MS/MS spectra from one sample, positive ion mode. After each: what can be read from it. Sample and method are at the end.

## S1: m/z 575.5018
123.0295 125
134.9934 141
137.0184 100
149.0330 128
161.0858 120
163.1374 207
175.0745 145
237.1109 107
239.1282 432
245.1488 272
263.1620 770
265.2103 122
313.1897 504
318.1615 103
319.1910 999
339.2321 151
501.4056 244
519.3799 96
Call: Composition C37H67O4+; not identified further. A better scan would help confirm this. Some main peaks are unassigned, so the spectrum may be mixed. Observed at 1639 s.

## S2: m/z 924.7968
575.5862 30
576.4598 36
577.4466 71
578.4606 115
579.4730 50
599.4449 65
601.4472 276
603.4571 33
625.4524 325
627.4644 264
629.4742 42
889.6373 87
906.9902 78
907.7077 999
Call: Best ion formula, uncertain: C59H106NO6+. A better scan would help confirm this. Some main peaks are unassigned, so the spectrum may be mixed. Observed at 1641 s.

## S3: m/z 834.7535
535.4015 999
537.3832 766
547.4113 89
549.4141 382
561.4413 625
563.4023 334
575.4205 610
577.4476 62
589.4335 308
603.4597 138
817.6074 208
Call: Composition C52H100NO6+; not identified further. A better scan would help confirm this. Some main peaks are unassigned, so the spectrum may be mixed. Observed at 1643 s.

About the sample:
Species: Homo sapiens
Mass spectrometer: LTQ Velos ETD
Sample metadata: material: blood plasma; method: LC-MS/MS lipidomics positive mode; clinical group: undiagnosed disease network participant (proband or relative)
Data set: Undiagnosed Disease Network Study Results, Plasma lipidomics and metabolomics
